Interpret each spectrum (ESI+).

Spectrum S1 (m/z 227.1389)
[62.9856 [25] 69.0704 [37] 74.9062 [30] 86.0599 [49] [C4H8NO+] 95.0852 [33] 97.0284 [133] [C5H5O2+] 114.0549 [51] [C5H8NO2+] 129.0662 [67] [C5H9N2O2+ (loss of C6H10O)] 139.1116 [130] [C9H15O+ (loss of C2H4N2O2)] 157.0607 [999] [C6H9N2O3+ (*C1(CC)C(=O)NC(=O)NC1=O)] 227.1396 [42] [C11H19N2O3+ (precursor)]]
Assignment: Likely pentobarbital, CCCC(C)C1(CC)C(=O)NC(=O)NC1=O (C11H18N2O3, [M+H]+). Likely class: Diazines. Observed at 260 s.
Structure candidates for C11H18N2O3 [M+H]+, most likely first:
- pentobarbital, CCCC(C)C1(CC)C(=O)NC(=O)NC1=O 82%
- 5-ethyl-5-pentan-3-yl-1,3-diazinane-2,4,6-trione, CCC(CC)C1(CC)C(=O)NC(=O)NC1=O 4%
- Amobarbital, CCC1(CCC(C)C)C(=O)N=C(O)NC1=O 3%
- something else 11%

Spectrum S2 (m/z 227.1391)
[69.0338 [40] 86.0601 [65] [C4H8NO+] 97.0284 [148] [C5H5O2+] 114.0549 [81] [C5H8NO2+] 129.0657 [111] [C5H9N2O2+ (loss of C6H10O)] 132.0654 [29] 157.0607 [999] [C6H9N2O3+ (*C1(CC)C(=O)NC(=O)NC1=O)] 158.0646 [31] 227.1389 [65] [C11H19N2O3+ (precursor)]]
Assignment: Likely pentobarbital, CCCC(C)C1(CC)C(=O)NC(=O)NC1=O (C11H18N2O3, [M+H]+). Observed at 239 s.
Structure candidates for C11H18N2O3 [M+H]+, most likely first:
- pentobarbital, CCCC(C)C1(CC)C(=O)NC(=O)NC1=O 74%
- something else 26%

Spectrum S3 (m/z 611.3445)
[56.9245 [32] 72.0270 [32] 108.0809 [162] [C7H10N+] 150.0914 [340] [C9H12NO+] 168.1016 [999] [C9H14NO2+] 180.1015 [34] 271.2653 [33] 275.1758 [132] [C16H23N2O2+] 293.1854 [407] [C16H25N2O3+] 324.2654 [38] 466.4572 [43]]
Assignment: C33H47N4O7+; most likely C33H46N4O7 as [M+H]+. No structure assigned. A better scan would help confirm this. Observed at 271 s.

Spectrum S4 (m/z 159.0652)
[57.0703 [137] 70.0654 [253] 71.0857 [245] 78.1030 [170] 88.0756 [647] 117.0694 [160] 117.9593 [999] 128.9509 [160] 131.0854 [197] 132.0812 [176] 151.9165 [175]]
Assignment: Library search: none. Formula: undetermined. Low-mass fragments fit 71.0857 C5H11+, 57.0703 C4H9+. Observed at 235 s.

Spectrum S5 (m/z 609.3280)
[124.0758 [112] [C7H10NO+] 164.0708 [70] [C9H10NO2+] 180.1018 [999] [C10H14NO2+] 181.1049 [47] 249.0494 [20] 287.1400 [25] 303.1698 [326] [C17H23N2O3+] 304.1716 [26] 484.2475 [34] 500.0471 [26] 560.9182 [26]]
Assignment: C33H45N4O7+; most likely C33H44N4O7 as [M+H]+. No structure assigned. Observed at 255 s.
Structure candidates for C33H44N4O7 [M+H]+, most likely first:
- CCC1=C(C)C(Cc2[nH]c(Cc3[nH]c(CC4NC(=O)C(C)=C4CCO)c(C)c3CCC(=O)O)c(CCC(=O)O)c2C)NC1=O 30%
- CC=C1C(=O)NC(Cc2[nH]c(Cc3[nH]c(=CC4NC(=O)C(C)C4CC)c(=CO)c3CCC(=O)O)c(CCC(=O)O)c2C)C1C 4%
- CCC1C(=O)NC(Cc2[nH]c(Cc3[nH]c(C=C4NC(=O)C(C)C4CC)c(C)c3CCC(=O)O)c(CCC(=O)O)c2C)C1=CO 4%
- something else 62%

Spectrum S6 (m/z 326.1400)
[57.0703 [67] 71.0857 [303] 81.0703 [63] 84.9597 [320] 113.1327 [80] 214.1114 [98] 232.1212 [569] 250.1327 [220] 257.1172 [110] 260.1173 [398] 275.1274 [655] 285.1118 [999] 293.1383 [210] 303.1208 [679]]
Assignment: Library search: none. Formula: undetermined. Low-mass fragments fit 113.1327 C8H17+, 81.0703 C6H9+, 71.0857 C5H11+, 57.0703 C4H9+. Observed at 254 s.

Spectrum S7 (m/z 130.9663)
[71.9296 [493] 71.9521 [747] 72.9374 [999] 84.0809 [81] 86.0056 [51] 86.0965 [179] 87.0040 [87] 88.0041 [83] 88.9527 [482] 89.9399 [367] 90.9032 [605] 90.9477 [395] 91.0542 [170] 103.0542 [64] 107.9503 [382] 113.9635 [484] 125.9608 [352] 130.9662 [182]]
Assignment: Likely inorganic or metal-containing ion. Observed at 238 s.

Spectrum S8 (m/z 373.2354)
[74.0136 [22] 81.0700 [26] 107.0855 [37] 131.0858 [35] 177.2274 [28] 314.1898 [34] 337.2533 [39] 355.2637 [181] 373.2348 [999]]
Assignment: Best ion formula, uncertain: C21H34NaO4+. A better scan would help confirm this. Observed at 248 s.

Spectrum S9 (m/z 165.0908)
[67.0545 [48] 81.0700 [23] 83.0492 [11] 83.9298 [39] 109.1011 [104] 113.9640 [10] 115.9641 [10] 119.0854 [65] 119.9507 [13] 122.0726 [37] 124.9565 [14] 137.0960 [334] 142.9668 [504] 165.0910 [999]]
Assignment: The ion is C10H13O2+. Observed at 274 s.

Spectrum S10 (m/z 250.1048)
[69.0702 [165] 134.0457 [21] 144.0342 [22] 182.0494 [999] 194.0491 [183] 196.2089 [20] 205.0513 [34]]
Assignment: Best ion formula, uncertain: C11H17NNaO4+. This ion alone may not settle the call. Much of the strong signal is not assigned to this ion. Observed at 254 s.

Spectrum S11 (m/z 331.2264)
[64.0683 [60] 81.0700 [62] [C6H9+] 89.1199 [60] 95.0856 [66] [C7H11+] 107.0850 [63] [C8H11+] 119.0859 [68] [C9H11+] 185.1314 [84] 195.8962 [62] 224.1110 [66] 295.2054 [77] [C21H27O+ (loss of 2 H2O)] 313.2151 [66] [C21H29O2+ (loss of H2O)] 331.2250 [999] [C21H31O3+ (precursor)]]
Assignment: C21H31O3+; most likely C21H30O3 as [M+H]+. No structure assigned. Observed at 268 s.
Structure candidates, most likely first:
- Bezisterim, C#CC1(O)CCC2C3C(O)C=C4CC(O)CCC4(C)C3CCC21C as [M+H]+ 46%
- Alfadolone, CC12CC(=O)C3C(CCC4CC(O)CCC43C)C1CCC2C(=O)CO as [M+H-H2O]+ 7%
- CC(O)C12OC1CC1C3CC4OC45CC(O)CCC5(C)C3CCC12C as [M+H-H2O]+ 7%
- something else 40%

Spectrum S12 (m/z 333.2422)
[107.0856 [48] [C8H11+] 109.1012 [33] [C8H13+] 121.1008 [45] [C9H13+] 131.0854 [33] [C10H11+] 135.1168 [64] [C10H15+] 145.1012 [41] [C11H13+] 147.1167 [64] [C11H15+] 159.1169 [55] [C12H15+] 161.1324 [39] [C12H17+] 187.1117 [33] [C13H15O+] 189.1270 [40] [C13H17O+] 203.1430 [32] [C14H19O+] 267.2104 [52] [C20H27+ (loss of CH6O3)] 279.2103 [40] [C21H27+ (loss of 3 H2O)] 285.2209 [123] [C20H29O+ (loss of CH4O2)] 297.2211 [83] [C21H29O+ (loss of 2 H2O)] 315.2299 [41] 333.2420 [999] [C21H33O3+ (precursor)]]
Assignment: Tentatively Alfaxalone, CC(=O)C1CCC2C3CCC4CC(O)CCC4(C)C3C(=O)CC12C or a related isomer (C21H32O3, [M+H]+). Observed at 231 s.
Structure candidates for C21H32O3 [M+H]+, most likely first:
- Alfaxalone, CC(=O)C1CCC2C3CCC4CC(O)CCC4(C)C3C(=O)CC12C 47%
- CC(=O)C1CCC2C3CCC4CC(O)CCC4(C)C3C3OC3C12C 6%
- something else 47%

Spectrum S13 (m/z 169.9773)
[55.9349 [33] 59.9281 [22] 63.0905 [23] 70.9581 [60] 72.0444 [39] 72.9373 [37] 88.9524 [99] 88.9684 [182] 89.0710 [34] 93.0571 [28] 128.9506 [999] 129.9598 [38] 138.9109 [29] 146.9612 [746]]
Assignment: Likely inorganic or metal-containing ion. Observed at 262 s.

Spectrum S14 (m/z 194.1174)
[58.0655 [196] [C3H8N+] 71.9521 [120] 107.0490 [32] [C7H7O+ (loss of C4H9NO)] 111.9684 [40] 112.9664 [16] 112.9783 [46] 129.9788 [21] 130.9888 [59] 135.0439 [619] [C8H7O2+ (loss of C3H9N)] 135.1165 [26] [C10H15+ (loss of CHNO2)] 136.0474 [38] 194.1173 [999] [C11H16NO2+ (precursor)]]
Assignment: C11H16NO2+; most likely C11H16NO2 as [M]+. No structure assigned. Observed at 272 s.
Structure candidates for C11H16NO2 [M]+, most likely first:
- (4-carboxyphenyl)methyl-trimethylazanium, C[N+](C)(C)Cc1ccc(C(=O)O)cc1 48%
- (3-carboxyphenyl)methyl-trimethylazanium, C[N+](C)(C)Cc1cccc(C(=O)O)c1 3%
- something else 49%

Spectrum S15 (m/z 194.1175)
[58.0656 [175] [C3H8N+] 71.9521 [258] 107.0489 [41] [C7H7O+ (loss of C4H9NO)] 111.9681 [43] 112.9663 [16] 112.9785 [75] 129.9786 [16] 130.9888 [92] 135.0439 [631] [C8H7O2+ (loss of C3H9N)] 136.0476 [16] 194.1174 [999] [C11H16NO2+ (precursor)]]
Assignment: C11H16NO2+; most likely C11H16NO2 as [M]+. No structure assigned. Observed at 240 s.
Structure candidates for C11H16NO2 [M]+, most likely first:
- (4-carboxyphenyl)methyl-trimethylazanium, C[N+](C)(C)Cc1ccc(C(=O)O)cc1 48%
- (3-carboxyphenyl)methyl-trimethylazanium, C[N+](C)(C)Cc1cccc(C(=O)O)c1 3%
- something else 49%

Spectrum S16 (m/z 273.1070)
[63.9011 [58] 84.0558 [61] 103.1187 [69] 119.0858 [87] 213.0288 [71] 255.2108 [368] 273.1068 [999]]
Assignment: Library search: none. Formula: undetermined. Low-mass fragments fit 119.0858 C9H11+, 84.0558 C3H6N3+. Observed at 243 s.

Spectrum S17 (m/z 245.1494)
[57.0704 [101] [C4H9+] 61.0400 [715] 69.0702 [658] [C5H9+] 71.0858 [169] [C5H11+] 86.0966 [91] [C5H12N+] 87.0190 [72] [C2H3N2O2+] 87.0803 [53] [C5H11O+] 111.1168 [396] [C8H15+] 139.1116 [999] [C9H15O+] 140.1147 [63] 156.1382 [210] [C9H18NO+ (loss of C2H3NO3)] 157.0609 [33] 157.1223 [195] [C9H17O2+ (loss of C2H4N2O2)] 182.1173 [44] [C10H16NO2+ (loss of CH5NO2)] 184.1333 [46] [C10H18NO2+ (loss of CH3NO2)] 199.1439 [81] [C10H19N2O2+ (loss of CH2O2)] 227.1388 [86] [C11H19N2O3+ (loss of H2O)] 245.1505 [66] [C11H21N2O4+ (precursor)]]
Assignment: [M+H]+ of C11H20N2O4; best candidate, uncertain: 2-(carbamoylcarbamoyl)-2-ethyl-3-methylhexanoic acid, CCCC(C)C(CC)(C(=O)O)C(=O)NC(N)=O. Likely class: Carboxylic acids and derivatives. Observed at 251 s.
Structure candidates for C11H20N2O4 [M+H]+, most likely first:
- 2-(carbamoylcarbamoyl)-2-ethyl-3-methylhexanoic acid, CCCC(C)C(CC)(C(=O)O)C(=O)NC(N)=O 67%
- something else 33%

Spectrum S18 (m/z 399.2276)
[107.0492 [286] [C7H7O+] 108.0806 [219] [C7H10N+] 126.0914 [51] [C7H12NO+] 132.1150 [28] 150.0912 [167] [C9H12NO+] 168.1017 [999] [C9H14NO2+] 169.1053 [28] 180.1023 [44] [C10H14NO2+] 212.8822 [36] 214.1228 [130] [C14H16NO+] 274.1436 [574] [C16H20NO3+] 275.1476 [45] 275.1737 [203] 283.9443 [32] 293.1850 [263] [C16H25N2O3+] 357.2406 [53] 358.2425 [48] 399.2251 [115] [C23H31N2O4+ (precursor)]]
Assignment: C23H31N2O4+; most likely C23H30N2O4 as [M+H]+. No structure assigned. Observed at 275 s.

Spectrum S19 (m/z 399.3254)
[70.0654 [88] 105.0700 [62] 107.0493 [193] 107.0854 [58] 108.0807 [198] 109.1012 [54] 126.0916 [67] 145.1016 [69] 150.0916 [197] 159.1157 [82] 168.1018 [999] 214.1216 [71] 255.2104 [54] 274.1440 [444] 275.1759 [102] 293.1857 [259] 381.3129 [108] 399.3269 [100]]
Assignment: The ion is C27H43O2+. A better scan would help confirm this. Much of the strong signal is not assigned to this ion. Observed at 273 s.

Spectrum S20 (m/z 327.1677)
[74.9882 [41] 80.0352 [45] 125.9888 [42] 147.0657 [57] 169.1456 [50] 193.9444 [39] 200.8469 [39] 202.0837 [808] [C10H13NNaO2+] 205.0496 [274] 206.0530 [79] 232.0657 [42] 248.8817 [43] 250.1868 [43] 309.1121 [46] 327.1694 [999] [C17H24N2NaO3+ (precursor)]]
Assignment: C17H24N2NaO3+; most likely C17H24N2O3 as [M+Na]+. No structure assigned. A better scan would help confirm this. Observed at 235 s.

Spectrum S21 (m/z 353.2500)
[143.0855 [173] [C11H11+] 145.1013 [123] [C11H13+] 157.1010 [103] [C12H13+] 197.1323 [92] [C15H17+] 209.1325 [82] [C16H17+] 225.1638 [154] [C17H21+] 227.1427 [88] [C16H19O+] 235.1481 [349] [C18H19+] 243.1379 [202] [C16H19O2+] 245.1536 [129] [C16H21O2+] 253.1583 [311] [C18H21O+] 271.1690 [364] [C18H23O2+ (loss of C6H10)] 285.1844 [124] [C19H25O2+ (loss of C5H8)] 297.1846 [168] [C20H25O2+ (loss of C4H8)] 307.2411 [162] [C23H31+ (loss of CH2O2)] 317.2258 [201] [C24H29+ (loss of 2 H2O)] 335.2368 [392] [C24H31O+ (loss of H2O)] 353.2483 [999] [C24H33O2+ (precursor)]]
Assignment: Best ion formula, uncertain: C24H33O2+. Observed at 277 s.

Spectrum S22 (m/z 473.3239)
[56.9256 [32] 221.9193 [42] 230.8840 [57] 397.1548 [42] 424.4877 [51] 427.2319 [54] 431.2755 [999] [C24H40NaO5+ (loss of C3H6)] 432.2798 [604] 473.3232 [396] [C27H46NaO5+ (precursor)]]
Assignment: Tentatively CC(C)OC(=O)CCC(C)C1CCC2C3C(O)CC4CC(O)CCC4(C)C3CC(O)C12C or a related isomer (C27H46O5, [M+Na]+). Observed at 270 s.
Structure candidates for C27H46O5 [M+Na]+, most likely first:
- CC(C)OC(=O)CCC(C)C1CCC2C3C(O)CC4CC(O)CCC4(C)C3CC(O)C12C 21%
- CC(C)OC(=O)CCC(C)C1CCC2C3C(O)C(O)C4CC(O)CCC4(C)C3CCC12C 20%
- CC(C)OC1CC2CC(O)CCC2(C)C2CC(O)C3(C)C(C(C)CCC(=O)O)CCC3C12 4%
- something else 55%

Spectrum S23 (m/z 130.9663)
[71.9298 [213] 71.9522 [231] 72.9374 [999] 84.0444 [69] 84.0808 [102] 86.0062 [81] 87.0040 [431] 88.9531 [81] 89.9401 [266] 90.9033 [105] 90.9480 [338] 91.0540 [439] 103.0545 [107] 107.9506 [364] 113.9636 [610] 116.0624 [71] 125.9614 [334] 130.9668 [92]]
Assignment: Likely inorganic or metal-containing ion. Observed at 270 s.

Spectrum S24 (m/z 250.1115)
[69.0702 [125] [C5H9+] 134.0461 [50] [C5H4N5+] 165.0228 [24] 182.0495 [999] [C6H8N5S+ (loss of C5H8)] 183.0532 [39] 194.0492 [145] [C7H8N5S+ (loss of C4H8)] 250.1118 [432] [C11H16N5S+ (precursor)]]
Assignment: [M+H]+ of C11H15N5S; best candidate, uncertain: N-(3-methylbut-2-enyl)-2-methylsulfanyl-7H-purin-6-amine, CSc1nc(NCC=C(C)C)c2[nH]cnc2n1. Observed at 252 s.
Structure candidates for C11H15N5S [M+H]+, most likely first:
- N-(3-methylbut-2-enyl)-2-methylsulfanyl-7H-purin-6-amine, CSc1nc(NCC=C(C)C)c2[nH]cnc2n1 62%
- something else 38%

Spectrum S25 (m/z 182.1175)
[72.9374 [25] 105.0699 [22] 113.0709 [74] 113.9642 [25] 118.9673 [78] 122.0963 [999] [C8H12N+ (loss of C2H4O2)] 123.0997 [29] 140.0683 [40] 140.9510 [71] 150.9567 [25] 160.8895 [20] 164.1067 [115] [C10H14NO+ (loss of H2O)] 182.1172 [423] [C10H16NO2+ (precursor)]]
Assignment: C10H16NO2+; most likely C10H15NO2 as [M+H]+. No structure assigned. A better scan would help confirm this. Observed at 247 s.

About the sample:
Source: Rattus norvegicus
Acquired on: Q Exactive
Preparation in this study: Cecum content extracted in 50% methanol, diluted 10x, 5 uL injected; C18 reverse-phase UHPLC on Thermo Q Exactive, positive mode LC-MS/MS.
Extract: 50% MeOH
Material: cecum
Setting: site NY
Method: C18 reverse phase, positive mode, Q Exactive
Data set: CMI - SEED - Cecum Metabolomics
